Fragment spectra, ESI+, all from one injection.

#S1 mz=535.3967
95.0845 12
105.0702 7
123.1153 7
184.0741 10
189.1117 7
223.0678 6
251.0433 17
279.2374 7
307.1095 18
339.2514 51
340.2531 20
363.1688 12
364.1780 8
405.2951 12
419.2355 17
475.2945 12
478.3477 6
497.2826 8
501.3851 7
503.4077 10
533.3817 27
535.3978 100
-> Best ion formula, uncertain: C30H56NaO6+. It comes off at 10.2 min.

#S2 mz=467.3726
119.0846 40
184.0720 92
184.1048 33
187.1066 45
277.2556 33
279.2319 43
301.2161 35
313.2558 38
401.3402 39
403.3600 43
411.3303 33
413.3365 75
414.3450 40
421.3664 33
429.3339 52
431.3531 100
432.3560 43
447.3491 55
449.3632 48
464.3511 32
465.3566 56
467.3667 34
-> Mass differences fit CH2O2 to 421.3664. Fragments with one fitting formula: 119.0846 C9H11+. It comes off at 10.2 min.

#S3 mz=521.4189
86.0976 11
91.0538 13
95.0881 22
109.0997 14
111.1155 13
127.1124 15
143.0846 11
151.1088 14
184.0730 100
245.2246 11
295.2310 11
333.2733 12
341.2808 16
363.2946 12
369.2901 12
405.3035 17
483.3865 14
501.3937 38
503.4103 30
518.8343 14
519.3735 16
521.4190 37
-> Fragments with one fitting formula: 143.0846 C11H11+, 91.0538 C7H7+. It comes off at 10.2 min.

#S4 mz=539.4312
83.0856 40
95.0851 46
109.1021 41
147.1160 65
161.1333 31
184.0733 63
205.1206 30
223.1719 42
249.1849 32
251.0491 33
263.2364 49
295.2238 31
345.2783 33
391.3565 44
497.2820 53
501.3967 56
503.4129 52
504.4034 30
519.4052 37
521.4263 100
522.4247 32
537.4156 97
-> Fragments with one fitting formula: 147.1160 C11H15+, 95.0851 C7H11+, 83.0856 C6H11+. It comes off at 10.2 min.

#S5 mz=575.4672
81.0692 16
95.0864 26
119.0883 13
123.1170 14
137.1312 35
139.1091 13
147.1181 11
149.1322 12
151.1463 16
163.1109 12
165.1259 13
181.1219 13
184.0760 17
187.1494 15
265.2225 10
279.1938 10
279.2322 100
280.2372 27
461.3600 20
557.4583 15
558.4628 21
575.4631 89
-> Best ion formula, uncertain: C36H63O5+. It comes off at 10.2 min.

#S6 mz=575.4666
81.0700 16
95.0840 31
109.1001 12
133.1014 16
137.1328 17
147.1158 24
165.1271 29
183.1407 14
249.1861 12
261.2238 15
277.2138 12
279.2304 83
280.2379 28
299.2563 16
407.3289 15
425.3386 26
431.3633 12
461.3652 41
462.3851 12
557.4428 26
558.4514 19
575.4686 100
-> Best ion formula, uncertain: C36H63O5+. It comes off at 10.3 min.

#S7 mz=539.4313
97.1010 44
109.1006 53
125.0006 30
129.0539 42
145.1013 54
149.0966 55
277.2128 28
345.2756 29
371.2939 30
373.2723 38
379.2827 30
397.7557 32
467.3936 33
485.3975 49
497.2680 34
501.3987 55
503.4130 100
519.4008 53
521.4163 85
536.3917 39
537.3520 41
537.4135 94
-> Best ion formula, uncertain: C32H59O6+. A better scan would help confirm this. It comes off at 10.3 min.

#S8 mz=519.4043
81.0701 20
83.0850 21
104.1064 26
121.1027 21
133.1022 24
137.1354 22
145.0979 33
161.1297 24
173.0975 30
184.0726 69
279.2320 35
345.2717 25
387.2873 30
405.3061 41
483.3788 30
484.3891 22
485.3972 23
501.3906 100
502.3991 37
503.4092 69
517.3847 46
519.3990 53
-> Fragments with one fitting formula: 104.1064 C5H14NO+, 83.0850 C6H11+, 81.0701 C6H9+. Commonly read as 104.1064 (choline), though other structures fit. It comes off at 10.3 min.

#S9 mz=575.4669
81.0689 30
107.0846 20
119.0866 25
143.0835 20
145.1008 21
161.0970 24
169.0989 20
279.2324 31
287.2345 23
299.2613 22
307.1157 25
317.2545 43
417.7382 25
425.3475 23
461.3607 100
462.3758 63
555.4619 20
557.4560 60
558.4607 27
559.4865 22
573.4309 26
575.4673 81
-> Best ion formula, uncertain: C36H63O5+. It comes off at 10.3 min.

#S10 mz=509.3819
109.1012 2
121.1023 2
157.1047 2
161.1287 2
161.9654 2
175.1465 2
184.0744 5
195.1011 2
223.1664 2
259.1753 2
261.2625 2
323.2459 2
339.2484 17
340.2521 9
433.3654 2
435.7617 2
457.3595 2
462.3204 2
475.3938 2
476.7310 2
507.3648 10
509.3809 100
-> Mass differences fit H2S to 475.3938. Fragments with one fitting formula: 109.1012 C8H13+. It comes off at 10.3 min.

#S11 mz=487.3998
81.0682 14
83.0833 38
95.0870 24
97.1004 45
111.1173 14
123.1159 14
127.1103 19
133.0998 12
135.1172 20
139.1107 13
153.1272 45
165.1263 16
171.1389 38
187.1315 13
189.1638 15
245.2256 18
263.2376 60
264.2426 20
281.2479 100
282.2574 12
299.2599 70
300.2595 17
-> Ion C28H55O6+, likely [M+H]+ of C28H54O6; structure open. It comes off at 10.3 min.

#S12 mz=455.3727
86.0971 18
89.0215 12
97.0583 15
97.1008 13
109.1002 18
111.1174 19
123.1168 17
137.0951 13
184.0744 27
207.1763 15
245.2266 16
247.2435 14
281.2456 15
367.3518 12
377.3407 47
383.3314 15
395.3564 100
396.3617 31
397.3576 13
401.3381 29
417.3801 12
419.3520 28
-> Fragments with one fitting formula: 123.1168 C9H15+, 97.1008 C7H13+. It comes off at 10.3 min.

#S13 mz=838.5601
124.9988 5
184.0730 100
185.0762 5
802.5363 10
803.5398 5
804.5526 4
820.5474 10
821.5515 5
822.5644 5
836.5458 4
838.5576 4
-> Ion C46H81NO10P+, likely [M+H]+ of C46H80NO10P; structure open. (p = 0.91). It comes off at 10.3 min.
Fragment ions: 838.5576 precursor; 820.5474 C46H79NO9P+ (loss of H2O); 802.5363 C46H77NO8P+ (loss of 2 H2O); 124.9988 C2H6O4P+

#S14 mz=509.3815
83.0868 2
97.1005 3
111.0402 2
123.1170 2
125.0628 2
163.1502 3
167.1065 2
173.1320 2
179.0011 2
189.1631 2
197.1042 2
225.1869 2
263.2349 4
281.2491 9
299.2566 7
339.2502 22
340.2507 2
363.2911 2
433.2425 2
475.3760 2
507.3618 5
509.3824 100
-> Best ion formula, uncertain: C30H53O6+. A better scan would help confirm this. It comes off at 10.3 min.

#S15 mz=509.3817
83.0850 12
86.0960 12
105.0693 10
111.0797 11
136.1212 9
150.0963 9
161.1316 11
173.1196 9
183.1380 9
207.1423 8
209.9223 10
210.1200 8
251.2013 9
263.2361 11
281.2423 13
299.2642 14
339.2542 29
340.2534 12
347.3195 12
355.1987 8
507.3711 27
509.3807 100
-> Fragments with one fitting formula: 161.1316 C12H17+, 111.0797 C7H11O+, 105.0693 C8H9+, 86.0960 C5H12N+, 83.0850 C6H11+. Commonly read as 86.0960 (leucine or isoleucine immonium), though other structures fit. It comes off at 10.3 min.

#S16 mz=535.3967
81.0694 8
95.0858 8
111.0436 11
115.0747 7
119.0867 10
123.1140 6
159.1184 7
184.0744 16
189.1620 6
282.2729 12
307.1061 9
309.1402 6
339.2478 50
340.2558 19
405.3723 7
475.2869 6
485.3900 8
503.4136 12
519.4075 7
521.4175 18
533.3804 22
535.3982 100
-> Fragments with one fitting formula: 115.0747 C6H11O2+, 111.0436 C6H7O2+, 95.0858 C7H11+, 81.0694 C6H9+. It comes off at 10.3 min.

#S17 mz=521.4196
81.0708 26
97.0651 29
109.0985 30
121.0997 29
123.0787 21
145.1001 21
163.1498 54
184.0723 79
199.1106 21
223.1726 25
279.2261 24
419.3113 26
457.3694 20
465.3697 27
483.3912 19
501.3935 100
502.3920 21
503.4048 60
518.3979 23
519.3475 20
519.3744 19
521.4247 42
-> Fragments with one fitting formula: 97.0651 C6H9O+. It comes off at 10.3 min.

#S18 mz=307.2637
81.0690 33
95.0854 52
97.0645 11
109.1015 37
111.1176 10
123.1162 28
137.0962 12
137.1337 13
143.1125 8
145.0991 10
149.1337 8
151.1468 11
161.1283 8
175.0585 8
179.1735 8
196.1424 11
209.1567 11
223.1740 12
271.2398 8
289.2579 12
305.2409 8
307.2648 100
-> Fragments with one fitting formula: 137.0962 C9H13O+, 123.1162 C9H15+, 97.0645 C6H9O+, 95.0854 C7H11+. It comes off at 10.4 min.

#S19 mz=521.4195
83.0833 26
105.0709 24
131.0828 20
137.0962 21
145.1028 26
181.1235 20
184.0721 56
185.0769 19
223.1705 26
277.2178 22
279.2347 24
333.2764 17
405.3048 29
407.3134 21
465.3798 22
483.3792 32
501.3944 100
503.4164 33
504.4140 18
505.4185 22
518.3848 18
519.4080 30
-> Fragments with one fitting formula: 137.0962 C9H13O+. It comes off at 10.4 min.

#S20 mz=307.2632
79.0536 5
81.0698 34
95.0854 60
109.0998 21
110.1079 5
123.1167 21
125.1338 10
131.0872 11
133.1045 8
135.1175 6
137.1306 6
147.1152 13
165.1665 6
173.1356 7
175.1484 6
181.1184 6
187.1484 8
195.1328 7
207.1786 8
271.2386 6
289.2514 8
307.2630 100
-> A weak lead: FA 20:3, C20H34O2, [M+H]+. (p = 0.51). It comes off at 10.4 min.
Fragment ions: 307.2630 precursor; 289.2514 C20H33O+ (loss of H2O); 175.1484 C13H19+ (loss of C7H16O2); 123.1167 C9H15+ (loss of C11H20O2); 95.0854 C7H11+; 81.0698 C6H9+; 79.0536 C6H7+

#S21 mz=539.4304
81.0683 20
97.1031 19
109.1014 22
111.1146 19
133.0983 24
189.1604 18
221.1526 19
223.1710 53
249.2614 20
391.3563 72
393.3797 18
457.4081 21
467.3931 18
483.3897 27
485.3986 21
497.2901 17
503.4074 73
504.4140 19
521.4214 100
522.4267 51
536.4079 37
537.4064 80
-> Best ion formula, uncertain: C32H59O6+. A better scan would help confirm this. It comes off at 10.4 min.

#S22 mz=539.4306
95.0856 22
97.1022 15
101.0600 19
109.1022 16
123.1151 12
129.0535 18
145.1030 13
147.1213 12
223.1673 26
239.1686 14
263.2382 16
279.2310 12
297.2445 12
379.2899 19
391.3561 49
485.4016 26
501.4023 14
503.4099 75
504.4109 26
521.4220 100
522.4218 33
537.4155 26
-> Best ion formula, uncertain: C32H59O6+. It comes off at 10.4 min.

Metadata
Source: Homo sapiens
Acquired on: maXis 4G
Preparation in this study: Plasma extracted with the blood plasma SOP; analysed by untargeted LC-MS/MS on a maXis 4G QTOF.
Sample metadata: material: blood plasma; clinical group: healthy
Dataset: Nobel twin study blood plasma
MassIVE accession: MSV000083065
